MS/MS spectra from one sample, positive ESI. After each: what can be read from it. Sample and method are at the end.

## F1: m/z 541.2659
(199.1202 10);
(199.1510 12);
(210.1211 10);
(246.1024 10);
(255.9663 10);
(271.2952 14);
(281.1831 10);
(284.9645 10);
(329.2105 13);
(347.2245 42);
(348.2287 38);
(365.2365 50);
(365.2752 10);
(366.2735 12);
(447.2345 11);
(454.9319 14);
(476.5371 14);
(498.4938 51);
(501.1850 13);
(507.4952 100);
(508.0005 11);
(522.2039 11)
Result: Ion formula probably C27H41O11+. A better scan would help confirm this. Much of the strong signal is not assigned to this ion. RT 4.4 min.

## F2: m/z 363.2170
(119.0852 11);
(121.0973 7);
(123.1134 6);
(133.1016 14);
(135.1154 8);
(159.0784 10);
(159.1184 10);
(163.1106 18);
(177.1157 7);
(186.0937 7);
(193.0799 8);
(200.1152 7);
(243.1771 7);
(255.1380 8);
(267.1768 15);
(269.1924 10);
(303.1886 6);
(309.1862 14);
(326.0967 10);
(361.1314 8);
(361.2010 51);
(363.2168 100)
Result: Ion C21H31O5+, likely [M+H]+ of C21H30O5; structure open. RT 4.4 min.

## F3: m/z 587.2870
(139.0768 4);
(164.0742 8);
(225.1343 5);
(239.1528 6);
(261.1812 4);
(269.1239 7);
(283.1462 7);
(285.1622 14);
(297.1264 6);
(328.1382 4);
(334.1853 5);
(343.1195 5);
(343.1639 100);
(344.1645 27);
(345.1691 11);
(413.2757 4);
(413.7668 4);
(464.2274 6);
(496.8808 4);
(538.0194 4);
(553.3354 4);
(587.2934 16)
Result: Ion formula probably C33H39N4O6+. RT 4.4 min.

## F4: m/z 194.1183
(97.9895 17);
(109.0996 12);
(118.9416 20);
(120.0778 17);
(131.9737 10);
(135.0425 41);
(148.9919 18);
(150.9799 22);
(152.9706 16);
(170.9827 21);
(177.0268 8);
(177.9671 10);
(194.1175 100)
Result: Ion formula probably C11H16NO2+. A better scan would help confirm this. Much of the strong signal is not assigned to this ion. RT 4.4 min.

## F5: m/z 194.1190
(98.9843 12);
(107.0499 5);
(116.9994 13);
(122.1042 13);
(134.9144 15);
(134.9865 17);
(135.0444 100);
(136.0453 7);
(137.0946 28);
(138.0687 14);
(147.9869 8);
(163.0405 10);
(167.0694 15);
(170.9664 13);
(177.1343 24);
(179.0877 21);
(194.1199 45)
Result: Reads as inorganic or metal-containing ion. A better scan would help confirm this. (p = 0.78). RT 4.5 min.

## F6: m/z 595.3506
(81.0293 4);
(152.0686 6);
(175.0938 6);
(179.0890 4);
(180.1044 4);
(272.1561 5) [C21H20+•];
(304.1684 4);
(316.0529 5);
(344.1751 4) [C22H22N3O+];
(345.1829 42) [C22H23N3O+•];
(346.1804 6) [C23H24NO2+];
(437.1480 3);
(455.0464 4);
(470.2643 25) [C26H36N3O5+ (loss of C7H11NO)];
(471.2649 21) [C30H35N2O3+ (loss of C3H12N2O3)];
(472.2706 10);
(474.4878 4);
(489.0728 4);
(556.9343 4);
(573.5383 5);
(591.9403 4);
(595.3500 100) [C33H47N4O6+ (precursor)]
Result: Ion formula probably C33H47N4O6+. A better scan would help confirm this. (p = 0.72). RT 4.5 min.

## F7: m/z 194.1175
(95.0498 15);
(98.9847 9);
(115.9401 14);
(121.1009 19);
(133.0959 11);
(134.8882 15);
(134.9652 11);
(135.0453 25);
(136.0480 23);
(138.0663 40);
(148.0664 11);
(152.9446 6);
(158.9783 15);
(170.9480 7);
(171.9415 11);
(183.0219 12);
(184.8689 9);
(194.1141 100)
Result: Small ions: 138.0663 C6H8N3O+, 121.1009 C9H13+, 95.0498 C6H7O+. RT 4.5 min.

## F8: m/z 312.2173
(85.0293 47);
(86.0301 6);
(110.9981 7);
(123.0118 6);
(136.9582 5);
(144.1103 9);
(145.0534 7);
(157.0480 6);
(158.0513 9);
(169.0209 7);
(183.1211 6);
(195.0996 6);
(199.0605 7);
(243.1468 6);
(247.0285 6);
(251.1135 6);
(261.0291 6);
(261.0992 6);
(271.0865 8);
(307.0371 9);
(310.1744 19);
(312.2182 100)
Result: Ion formula probably C17H30NO4+. RT 4.5 min.

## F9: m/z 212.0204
(123.1193 1);
(135.0139 2);
(135.1217 2);
(136.0201 2);
(138.9625 2);
(143.9919 2);
(148.0757 1);
(149.1316 1);
(149.9382 1);
(155.9783 2);
(165.9781 5) [C7H4NS2+ (loss of C2H6O)];
(166.0101 2);
(167.1066 1);
(167.9937 42) [C7H6NS2+ (loss of C2H4O)];
(168.9957 3);
(183.0219 1);
(191.9329 2);
(194.0075 18);
(195.0108 2);
(196.0069 2);
(199.9602 1);
(212.0207 100) [C9H10NOS2+ (precursor)]
Result: [M+H]+ of C9H9NOS2; best candidate, uncertain: 2-(1,3-benzothiazol-2-ylsulfanyl)ethanol, OCCSc1nc2ccccc2s1. Likely class: Benzothiazoles. A better scan would help confirm this. (p = 0.65). RT 4.6 min.
Possible structures for C9H9NOS2 [M+H]+ (probability): 2-(1,3-benzothiazol-2-ylsulfanyl)ethanol, OCCSc1nc2ccccc2s1 (0.65) | 1-(1,3-benzothiazol-2-ylsulfanyl)ethanol, CC(O)Sc1nc2ccccc2s1 (0.03) | 2-(2,1-benzothiazol-3-ylsulfanyl)ethanol, OCCSc1snc2ccccc12 (0.03) | other (0.29)

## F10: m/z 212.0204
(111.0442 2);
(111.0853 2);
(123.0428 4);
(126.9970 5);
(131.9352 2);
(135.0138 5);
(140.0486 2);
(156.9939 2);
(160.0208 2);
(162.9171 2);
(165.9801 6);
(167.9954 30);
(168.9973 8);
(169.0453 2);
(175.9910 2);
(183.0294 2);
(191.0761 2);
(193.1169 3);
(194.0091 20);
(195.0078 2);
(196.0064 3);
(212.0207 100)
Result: Composition C9H10NOS2+; not identified further. A better scan would help confirm this. RT 4.6 min.

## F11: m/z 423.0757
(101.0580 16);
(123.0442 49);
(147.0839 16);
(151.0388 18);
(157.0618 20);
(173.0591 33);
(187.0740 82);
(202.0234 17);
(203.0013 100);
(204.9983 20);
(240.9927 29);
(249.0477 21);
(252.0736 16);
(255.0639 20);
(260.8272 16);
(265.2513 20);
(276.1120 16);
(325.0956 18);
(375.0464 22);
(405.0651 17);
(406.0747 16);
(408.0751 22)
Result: Mass differences fit H2O to 405.0651. Small ions: 123.0442 C7H7O2+. RT 4.6 min.

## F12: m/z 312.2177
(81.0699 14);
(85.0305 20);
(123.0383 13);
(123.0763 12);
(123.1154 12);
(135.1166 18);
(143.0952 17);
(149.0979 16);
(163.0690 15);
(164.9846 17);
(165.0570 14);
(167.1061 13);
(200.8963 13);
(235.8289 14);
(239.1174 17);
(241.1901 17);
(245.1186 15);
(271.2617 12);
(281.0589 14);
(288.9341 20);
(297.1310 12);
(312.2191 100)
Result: Small ions: 135.1166 C10H15+, 81.0699 C6H9+. RT 4.7 min.

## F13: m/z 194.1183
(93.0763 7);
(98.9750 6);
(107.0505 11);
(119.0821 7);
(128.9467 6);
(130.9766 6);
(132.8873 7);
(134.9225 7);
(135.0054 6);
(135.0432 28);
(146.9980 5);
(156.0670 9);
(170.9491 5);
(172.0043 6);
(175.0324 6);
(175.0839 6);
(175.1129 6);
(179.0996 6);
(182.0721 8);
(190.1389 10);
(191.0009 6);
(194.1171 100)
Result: Ion formula probably C11H16NO2+. A better scan would help confirm this. RT 4.7 min.

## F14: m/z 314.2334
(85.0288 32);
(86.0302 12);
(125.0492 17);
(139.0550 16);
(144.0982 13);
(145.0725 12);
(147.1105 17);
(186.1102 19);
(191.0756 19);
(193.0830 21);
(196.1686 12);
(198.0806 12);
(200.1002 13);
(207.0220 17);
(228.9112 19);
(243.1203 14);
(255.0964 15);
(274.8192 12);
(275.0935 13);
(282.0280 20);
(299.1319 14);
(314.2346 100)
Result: Composition C17H32NO4+; not identified further. A better scan would help confirm this. Much of the strong signal is not assigned to this ion. RT 4.7 min.

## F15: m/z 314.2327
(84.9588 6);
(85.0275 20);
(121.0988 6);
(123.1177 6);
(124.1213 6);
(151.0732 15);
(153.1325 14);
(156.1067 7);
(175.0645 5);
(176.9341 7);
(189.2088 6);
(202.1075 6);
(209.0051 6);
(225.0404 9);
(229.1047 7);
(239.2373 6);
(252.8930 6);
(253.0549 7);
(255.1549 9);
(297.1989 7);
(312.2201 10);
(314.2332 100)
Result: Composition C17H32NO4+; not identified further. A better scan would help confirm this. RT 4.7 min.

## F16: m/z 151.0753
(90.9033 12);
(91.0521 7);
(105.0704 9) [C8H9+ (loss of CH2O2)];
(106.0204 10);
(107.0848 100) [C8H11+ (loss of CO2)];
(108.0866 4);
(116.9673 9);
(125.0347 7);
(133.0698 8);
(134.0858 9);
(141.0315 9);
(151.0765 55) [C9H11O2+ (precursor)]
Result: Ion C9H11O2+, likely [M+H]+ of C9H10O2; structure open. A better scan would help confirm this. (p = 0.90). RT 4.7 min.
Possible structures for C9H10O2 [M+H]+ (probability): 3,4-Dimethylbenzoic acid, Cc1ccc(C(=O)O)cc1C (0.09) | 3,5-dimethylbenzoic acid, Cc1cc(C)cc(C(=O)O)c1 (0.05) | other (0.86)

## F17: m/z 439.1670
(142.0413 6) [C7H9ClN+];
(169.0518 11) [C9H5N4+];
(180.0801 15) [C13H10N+];
(190.0636 8) [C8H13ClNO2+];
(192.0778 16);
(205.0715 11) [C9H9N4O2+];
(206.0813 15) [C6H13ClN5O+];
(207.0918 100) [C14H11N2+];
(208.0956 15);
(217.0269 11) [C10H6ClN4+];
(225.0518 7);
(235.0941 10) [C9H11N6O2+];
(242.0852 6);
(339.2270 6);
(360.1221 6) [C17H19ClN5O2+ (loss of C5H5N)];
(375.1371 12);
(403.1413 33);
(404.1272 8) [C22H19ClN5O+ (loss of H2O + NH3)];
(405.1445 13);
(421.1513 23);
(422.1595 9);
(423.1520 6)
Result: Ion C22H24ClN6O2+, likely [M+H]+ of C22H23ClN6O2; structure open. Likely class: Azoles. (p = 0.90). RT 4.7 min.
Possible structures for C22H23ClN6O2 [M+H]+ (probability): CC(O)CCc1nc(Cl)c(CO)n1Cc1ccc(-c2ccccc2-c2nn[nH]n2)cc1 (0.19) | CCCC(O)c1nc(Cl)c(CO)n1Cc1ccc(-c2ccccc2-c2nn[nH]n2)cc1 (0.15) | other (0.66)

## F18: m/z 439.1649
(146.0847 9);
(189.0635 8);
(205.0736 11) [C8H14ClN2O2+];
(206.0861 8);
(207.0919 100) [C14H11N2+];
(225.0999 8);
(235.0894 15) [C14H16ClO+];
(246.0648 9);
(258.1535 8);
(262.8679 8);
(276.8762 9);
(284.9253 9);
(332.0819 8);
(338.1534 10);
(340.1739 9);
(375.1305 18);
(403.1506 22);
(404.1393 8);
(405.0696 8);
(405.1368 11) [C22H20ClN5O+•];
(424.1583 10);
(439.1712 9)
Result: Ion C22H24ClN6O2+, likely [M+H]+ of C22H23ClN6O2; structure open. (p = 0.71). RT 4.8 min.
Possible structures for C22H23ClN6O2 [M+H]+ (probability): CC(O)CCc1nc(Cl)c(CO)n1Cc1ccc(-c2ccccc2-c2nn[nH]n2)cc1 (0.13) | CCCC(O)c1nc(Cl)c(CO)n1Cc1ccc(-c2ccccc2-c2nn[nH]n2)cc1 (0.12) | CCCCc1nc(Cl)c(C(O)O)n1Cc1ccc(-c2ccccc2-c2nn[nH]n2)cc1 (0.05) | CCCCC1(C(=O)O)NC(Cl)=CN1Cc1ccc(-c2ccccc2-c2nn[nH]n2)cc1 (0.03) | other (0.67)

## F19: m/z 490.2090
(85.0345 6);
(112.0760 20) [C6H10NO+];
(141.0189 9) [C6H5O4+];
(141.0711 11);
(161.0566 7);
(163.0723 6);
(169.0650 18) [C12H9O+];
(197.0592 12) [C13H9O2+];
(201.0299 5);
(201.0912 7) [C13H13O2+];
(229.0858 51) [C14H13O3+];
(230.0874 9);
(266.0791 4);
(279.1238 5) [C15H19O5+];
(314.1759 100) [C19H24NO3+ (loss of C6H8O6)];
(315.1815 16);
(364.0844 5);
(367.8671 5);
(429.9795 6);
(465.0394 5);
(488.3013 17);
(490.2116 23) [C25H32NO9+ (precursor)]
Result: Ion C25H32NO9+, likely [M+H]+ of C25H31NO9; structure open. Likely class: Organooxygen compounds. (p = 0.83). RT 4.8 min.
Possible structures for C25H31NO9 [M+H]+ (probability): COc1cc(C=CC=CC=CC(=O)N2CCCCC2)ccc1OC1OC(C(=O)O)C(O)C(O)C1O (in silico) (0.12) | other (0.88)

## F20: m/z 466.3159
(77.0453 11);
(85.0651 12) [C5H9O+];
(155.0838 15);
(158.9815 11);
(161.1317 14) [C12H17+];
(173.1310 13);
(227.1474 15);
(239.0608 10);
(265.0809 11);
(277.0892 14);
(294.9574 10);
(301.2502 10);
(304.1873 13);
(319.2371 13);
(337.2508 30);
(384.0192 10);
(408.3087 17);
(412.2854 100) [C26H38NO3+ (loss of 3 H2O)];
(413.2936 32) [C26H39NO3+•];
(428.2441 10);
(430.2964 53) [C26H40NO4+ (loss of 2 H2O)];
(448.3102 13)
Result: Tentatively glycocholic acid, CC(CCC(=O)NCC(=O)O)C1CCC2C3C(O)CC4CC(O)CCC4(C)C3CC(O)C12C or a related isomer (C26H43NO6, [M+H]+). Likely class: Steroids and steroid derivatives. (p = 0.56). RT 4.8 min.
Possible structures for C26H43NO6 [M+H]+ (probability): glycocholic acid, CC(CCC(=O)NCC(=O)O)C1CCC2C3C(O)CC4CC(O)CCC4(C)C3CC(O)C12C (0.13) | CC(CCC(=O)NCC(=O)O)C1CCC2C3(O)CCC4CC(O)CCC4(C)C3CC(O)C12C (0.07) | glycohyocholic acid, CC(CCC(=O)NCC(=O)O)C1CCC2C3C(O)C(O)C4CC(O)CCC4(C)C3CCC12C (0.06) | CC(CCC(=O)NCC(=O)O)C1CCC2C3CC(O)C4(O)CC(O)CCC4(C)C3CCC12C (0.04) | other (0.70)

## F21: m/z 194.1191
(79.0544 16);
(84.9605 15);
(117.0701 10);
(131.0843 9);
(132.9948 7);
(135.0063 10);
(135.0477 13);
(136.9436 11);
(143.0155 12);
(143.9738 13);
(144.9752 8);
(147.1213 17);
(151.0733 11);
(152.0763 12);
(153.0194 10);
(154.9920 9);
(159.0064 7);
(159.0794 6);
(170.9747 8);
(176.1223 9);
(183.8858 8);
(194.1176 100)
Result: Reads as inorganic or metal-containing ion. A better scan would help confirm this. (p = 0.78). RT 4.9 min.

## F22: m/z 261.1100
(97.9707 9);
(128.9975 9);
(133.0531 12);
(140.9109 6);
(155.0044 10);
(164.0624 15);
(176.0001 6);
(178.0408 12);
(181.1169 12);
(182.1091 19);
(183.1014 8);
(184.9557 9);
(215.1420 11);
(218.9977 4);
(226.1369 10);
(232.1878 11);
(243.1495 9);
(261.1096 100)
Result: Ion formula probably C13H18NaO4+. A better scan would help confirm this. RT 4.9 min.

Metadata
Species: Homo sapiens
Instrument: maXis 4G
Preparation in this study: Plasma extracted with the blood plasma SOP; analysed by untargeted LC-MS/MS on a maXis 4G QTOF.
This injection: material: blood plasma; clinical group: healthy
Project: Nobel twin study blood plasma
